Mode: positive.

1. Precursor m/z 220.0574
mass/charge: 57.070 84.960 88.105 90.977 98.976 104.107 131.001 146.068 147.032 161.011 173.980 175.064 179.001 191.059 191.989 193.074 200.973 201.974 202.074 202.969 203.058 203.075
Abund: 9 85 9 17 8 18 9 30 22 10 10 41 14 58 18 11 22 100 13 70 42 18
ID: Ion formula C6H15KNO5+; adduct and structure open. This ion alone may not settle the call. Some main peaks are unassigned, so the spectrum may be mixed. Eluted at 1.2 min.

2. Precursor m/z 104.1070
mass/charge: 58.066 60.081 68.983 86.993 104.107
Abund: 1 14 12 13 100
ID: Best structure, with high confidence: Choline, C[N+](C)(C)CCO (C5H14NO, [M]+). Eluted at 1.2 min.

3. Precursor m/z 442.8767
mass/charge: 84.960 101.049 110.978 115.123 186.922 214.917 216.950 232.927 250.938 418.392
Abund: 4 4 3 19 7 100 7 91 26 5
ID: Likely inorganic or metal-containing ion. (p = 0.80). Eluted at 1.2 min.

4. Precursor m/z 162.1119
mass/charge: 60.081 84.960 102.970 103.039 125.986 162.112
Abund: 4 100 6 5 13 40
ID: Ion formula C7H16NO3+; adduct and structure open. Some main peaks are unassigned, so the spectrum may be mixed. Eluted at 1.2 min.

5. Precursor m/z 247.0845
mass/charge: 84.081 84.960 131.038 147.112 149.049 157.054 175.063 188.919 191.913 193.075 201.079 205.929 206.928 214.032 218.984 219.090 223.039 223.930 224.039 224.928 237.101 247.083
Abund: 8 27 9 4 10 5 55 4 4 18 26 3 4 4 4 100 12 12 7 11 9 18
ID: Likely calcium adduct ion: CaC9H19O5+. (p = 0.56). Eluted at 1.2 min.

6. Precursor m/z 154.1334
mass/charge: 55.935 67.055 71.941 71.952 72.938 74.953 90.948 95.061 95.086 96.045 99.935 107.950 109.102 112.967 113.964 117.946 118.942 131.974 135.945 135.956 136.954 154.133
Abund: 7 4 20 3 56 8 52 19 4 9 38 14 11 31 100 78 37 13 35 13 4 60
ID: Best ion formula, uncertain: C8H16N3+. This scan alone may not settle the call. Some main peaks are unassigned, so the spectrum may be mixed. Eluted at 1.3 min.

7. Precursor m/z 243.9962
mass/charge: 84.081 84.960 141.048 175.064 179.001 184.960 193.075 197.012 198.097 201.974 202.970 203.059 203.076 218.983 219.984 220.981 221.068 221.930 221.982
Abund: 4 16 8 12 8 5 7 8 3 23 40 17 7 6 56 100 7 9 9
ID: Likely inorganic or metal-containing ion. (p = 0.80). Eluted at 1.2 min.

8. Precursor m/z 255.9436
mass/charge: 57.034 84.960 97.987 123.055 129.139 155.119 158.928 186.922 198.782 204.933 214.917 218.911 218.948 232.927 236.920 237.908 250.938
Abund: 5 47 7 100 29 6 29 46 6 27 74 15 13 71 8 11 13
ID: Likely inorganic or metal-containing ion. (p = 0.80). Eluted at 1.2 min.

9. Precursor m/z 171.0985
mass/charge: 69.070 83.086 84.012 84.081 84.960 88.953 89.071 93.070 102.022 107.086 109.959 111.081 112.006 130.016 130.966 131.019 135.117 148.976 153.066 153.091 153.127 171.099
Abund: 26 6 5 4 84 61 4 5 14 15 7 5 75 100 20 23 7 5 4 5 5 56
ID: Best ion formula, uncertain: C7H16NaO3+. This ion alone may not settle the call. Some main peaks are unassigned, so the spectrum may be mixed. Eluted at 1.3 min.

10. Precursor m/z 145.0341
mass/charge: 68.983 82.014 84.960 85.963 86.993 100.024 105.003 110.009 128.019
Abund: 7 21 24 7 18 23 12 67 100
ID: Likely magnesium adduct ion: MgC5H8NONa+. (p = 0.56). Eluted at 1.2 min.

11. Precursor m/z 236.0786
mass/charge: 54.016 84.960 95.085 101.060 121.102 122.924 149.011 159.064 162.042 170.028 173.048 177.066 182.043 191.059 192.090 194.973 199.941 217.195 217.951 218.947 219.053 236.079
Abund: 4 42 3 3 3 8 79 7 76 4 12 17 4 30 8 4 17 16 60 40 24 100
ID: Tentatively Hercynine, C[N+](C)(C)C(Cc1cnc[nH]1)C(=O)[O-] (C9H15N3O2, [M+K]+). This ion alone may not settle the call. (p = 0.63). Eluted at 1.3 min.
Assigned peaks: 236.079 precursor; 219.053 C9H12KN2O2+; 192.090 C8H15KN3+; 191.059 C8H12KN2O+; 173.048 C8H10KN2+; 162.042 C6H9KN3+; 149.011 C5H6KN2O+; 101.060 C5H9O2+; 95.085 C7H11+

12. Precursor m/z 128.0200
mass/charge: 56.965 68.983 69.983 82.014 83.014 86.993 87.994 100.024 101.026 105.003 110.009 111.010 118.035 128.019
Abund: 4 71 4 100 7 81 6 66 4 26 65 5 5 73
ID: Likely magnesium adduct ion: MgC3H6NO3+. (p = 0.56). Eluted at 1.2 min.

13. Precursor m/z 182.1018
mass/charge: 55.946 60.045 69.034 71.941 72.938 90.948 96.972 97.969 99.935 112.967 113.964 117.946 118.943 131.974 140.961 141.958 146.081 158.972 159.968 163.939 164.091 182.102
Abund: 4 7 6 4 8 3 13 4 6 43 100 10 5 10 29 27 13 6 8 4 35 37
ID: C6H16NO5+; most likely C6H15NO5 as [M+H]+. No structure assigned. Some main peaks are unassigned, so the spectrum may be mixed. Eluted at 1.2 min.

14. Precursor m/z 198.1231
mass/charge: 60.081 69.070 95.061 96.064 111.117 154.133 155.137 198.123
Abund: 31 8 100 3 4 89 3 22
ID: Tentatively Hercynine, C[N+](C)(C)C(Cc1cnc[nH]1)C(=O)[O-] (C9H15N3O2, [M+H]+). Class: Carboxylic acids and derivatives. (p = 0.70). Eluted at 1.2 min.
Structure candidates for C9H15N3O2 [M+H]+, most likely first: Hercynine, C[N+](C)(C)C(Cc1cnc[nH]1)C(=O)[O-]: 70%; other: 30%
Assigned peaks: 198.123 precursor; 154.133 C8H16N3+; 111.117 C8H15+; 95.061 C5H7N2+; 69.070 C5H9+; 60.081 C3H10N+

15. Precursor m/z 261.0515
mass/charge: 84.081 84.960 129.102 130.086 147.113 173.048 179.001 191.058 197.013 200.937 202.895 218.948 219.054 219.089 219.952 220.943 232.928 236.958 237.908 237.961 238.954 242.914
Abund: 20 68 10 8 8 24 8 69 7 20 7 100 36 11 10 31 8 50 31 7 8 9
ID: Likely iron adduct ion: FeC8H17N2O4+. (p = 0.70). Eluted at 1.2 min.

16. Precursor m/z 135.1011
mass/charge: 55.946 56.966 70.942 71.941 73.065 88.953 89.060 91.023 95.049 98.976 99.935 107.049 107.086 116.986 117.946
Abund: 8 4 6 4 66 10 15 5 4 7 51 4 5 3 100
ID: Ion formula C6H15O3+; adduct and structure open. Some main peaks are unassigned, so the spectrum may be mixed. Eluted at 1.2 min.

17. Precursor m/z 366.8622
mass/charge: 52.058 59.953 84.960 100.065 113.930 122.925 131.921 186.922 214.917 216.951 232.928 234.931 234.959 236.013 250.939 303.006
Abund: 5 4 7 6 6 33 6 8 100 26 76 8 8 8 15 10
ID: Likely inorganic or metal-containing ion. (p = 0.80). Eluted at 1.2 min.

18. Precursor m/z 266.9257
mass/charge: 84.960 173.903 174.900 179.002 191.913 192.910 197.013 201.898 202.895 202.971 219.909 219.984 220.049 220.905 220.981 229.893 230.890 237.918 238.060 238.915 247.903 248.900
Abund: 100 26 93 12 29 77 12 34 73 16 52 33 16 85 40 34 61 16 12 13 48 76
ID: Likely inorganic or metal-containing ion. (p = 0.80). Eluted at 1.2 min.

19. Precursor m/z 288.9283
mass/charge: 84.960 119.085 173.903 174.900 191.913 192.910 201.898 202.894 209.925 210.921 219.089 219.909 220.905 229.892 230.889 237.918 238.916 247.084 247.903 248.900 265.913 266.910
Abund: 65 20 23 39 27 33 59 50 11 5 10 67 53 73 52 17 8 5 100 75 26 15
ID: Likely inorganic or metal-containing ion. (p = 0.80). Eluted at 1.2 min.

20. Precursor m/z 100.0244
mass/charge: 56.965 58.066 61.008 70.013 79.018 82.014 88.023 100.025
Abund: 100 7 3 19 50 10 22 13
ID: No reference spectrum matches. No confident formula. Neutral losses: CH2O to 70.013. Eluted at 1.3 min.

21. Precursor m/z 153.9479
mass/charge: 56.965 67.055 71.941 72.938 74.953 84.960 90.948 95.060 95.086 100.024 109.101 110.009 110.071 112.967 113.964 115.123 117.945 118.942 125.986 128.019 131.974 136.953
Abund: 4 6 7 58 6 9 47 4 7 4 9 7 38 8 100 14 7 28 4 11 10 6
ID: Likely inorganic or metal-containing ion. (p = 0.80). Eluted at 1.2 min.

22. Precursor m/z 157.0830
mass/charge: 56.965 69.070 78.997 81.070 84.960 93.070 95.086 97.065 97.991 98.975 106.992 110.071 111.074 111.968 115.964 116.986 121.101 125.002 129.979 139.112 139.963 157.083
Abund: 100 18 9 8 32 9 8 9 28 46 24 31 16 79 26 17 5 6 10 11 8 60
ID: Best ion formula, uncertain: C6H14NaO3+. This scan alone may not settle the call. Some main peaks are unassigned, so the spectrum may be mixed. Eluted at 1.2 min.

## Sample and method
The study covers: Bacteria, Fungi
Acquired on: Q Exactive Plus
This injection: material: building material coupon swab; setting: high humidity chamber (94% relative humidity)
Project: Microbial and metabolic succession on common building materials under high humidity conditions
Keywords: metabolomics, built environment
